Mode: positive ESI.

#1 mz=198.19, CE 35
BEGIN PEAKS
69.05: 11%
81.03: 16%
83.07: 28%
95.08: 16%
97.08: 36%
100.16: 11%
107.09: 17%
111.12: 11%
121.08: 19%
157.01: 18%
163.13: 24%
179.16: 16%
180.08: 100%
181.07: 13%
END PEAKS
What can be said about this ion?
Ion formula probably C12H24NO+. The call may need more than this one scan. tR 24.8 min.

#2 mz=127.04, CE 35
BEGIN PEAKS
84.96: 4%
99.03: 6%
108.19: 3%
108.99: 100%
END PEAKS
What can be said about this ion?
Ion formula probably C6H7O3+. The call may need more than this one scan. tR 24.8 min.

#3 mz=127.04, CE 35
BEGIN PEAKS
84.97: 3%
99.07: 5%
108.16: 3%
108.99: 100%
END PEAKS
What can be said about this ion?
Ion formula probably C6H7O3+. The call may need more than this one scan. tR 24.9 min.

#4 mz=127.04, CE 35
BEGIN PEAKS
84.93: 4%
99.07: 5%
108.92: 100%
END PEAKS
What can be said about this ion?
Ion formula probably C6H7O3+. The call may need more than this one scan. tR 24.9 min.

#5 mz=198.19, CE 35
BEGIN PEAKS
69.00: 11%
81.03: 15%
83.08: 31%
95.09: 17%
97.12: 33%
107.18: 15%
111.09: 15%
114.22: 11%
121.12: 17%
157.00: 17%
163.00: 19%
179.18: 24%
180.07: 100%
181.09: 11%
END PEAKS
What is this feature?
Ion formula probably C12H24NO+. The call may need more than this one scan. tR 24.9 min.

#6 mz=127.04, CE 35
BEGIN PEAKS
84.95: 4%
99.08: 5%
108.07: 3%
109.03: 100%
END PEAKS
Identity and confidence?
Ion formula probably C6H7O3+. The call may need more than this one scan. tR 24.9 min.

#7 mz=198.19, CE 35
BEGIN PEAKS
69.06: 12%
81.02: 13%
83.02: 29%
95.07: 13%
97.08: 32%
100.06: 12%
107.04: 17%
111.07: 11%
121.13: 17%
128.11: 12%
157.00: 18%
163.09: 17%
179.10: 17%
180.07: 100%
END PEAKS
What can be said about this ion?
Ion formula probably C12H24NO+. The call may need more than this one scan. tR 24.9 min.

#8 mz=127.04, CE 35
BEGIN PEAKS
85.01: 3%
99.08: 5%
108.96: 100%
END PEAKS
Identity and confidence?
Ion formula probably C6H7O3+. The call may need more than this one scan. tR 24.9 min.

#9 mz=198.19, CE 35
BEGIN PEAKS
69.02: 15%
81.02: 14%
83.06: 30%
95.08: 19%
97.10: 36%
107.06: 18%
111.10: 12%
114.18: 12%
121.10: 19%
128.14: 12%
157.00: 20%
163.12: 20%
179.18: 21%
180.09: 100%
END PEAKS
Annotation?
Ion formula probably C12H24NO+. The call may need more than this one scan. tR 24.9 min.

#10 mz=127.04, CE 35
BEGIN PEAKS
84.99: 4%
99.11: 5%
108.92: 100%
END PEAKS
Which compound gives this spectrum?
Ion formula probably C6H7O3+. The call may need more than this one scan. tR 24.9 min.

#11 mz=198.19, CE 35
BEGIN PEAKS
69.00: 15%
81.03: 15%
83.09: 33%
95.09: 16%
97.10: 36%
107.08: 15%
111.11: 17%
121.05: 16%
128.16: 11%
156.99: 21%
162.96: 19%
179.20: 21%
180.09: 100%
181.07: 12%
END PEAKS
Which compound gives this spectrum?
Ion formula probably C12H24NO+. The call may need more than this one scan. tR 24.9 min.

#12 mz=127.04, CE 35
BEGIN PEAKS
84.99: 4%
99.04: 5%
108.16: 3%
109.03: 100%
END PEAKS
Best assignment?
Ion formula probably C6H7O3+. The call may need more than this one scan. tR 25.0 min.

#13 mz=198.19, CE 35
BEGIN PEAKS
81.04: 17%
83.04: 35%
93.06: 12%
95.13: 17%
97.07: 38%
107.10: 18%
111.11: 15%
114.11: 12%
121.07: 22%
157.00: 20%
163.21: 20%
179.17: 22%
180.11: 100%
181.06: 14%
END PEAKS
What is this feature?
Ion formula probably C12H24NO+. The call may need more than this one scan. tR 25.0 min.

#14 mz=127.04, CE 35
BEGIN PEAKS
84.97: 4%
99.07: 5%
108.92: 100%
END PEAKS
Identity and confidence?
Ion formula probably C6H7O3+. The call may need more than this one scan. tR 25.0 min.

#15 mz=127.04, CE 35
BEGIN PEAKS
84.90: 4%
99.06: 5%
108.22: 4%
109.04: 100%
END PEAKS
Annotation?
Ion formula probably C6H7O3+. The call may need more than this one scan. tR 25.0 min.

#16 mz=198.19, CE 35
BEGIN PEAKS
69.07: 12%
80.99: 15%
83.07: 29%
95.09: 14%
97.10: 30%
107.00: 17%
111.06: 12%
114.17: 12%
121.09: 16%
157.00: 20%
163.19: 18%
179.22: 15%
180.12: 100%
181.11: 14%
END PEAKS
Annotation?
Ion formula probably C12H24NO+. The call may need more than this one scan. tR 25.0 min.

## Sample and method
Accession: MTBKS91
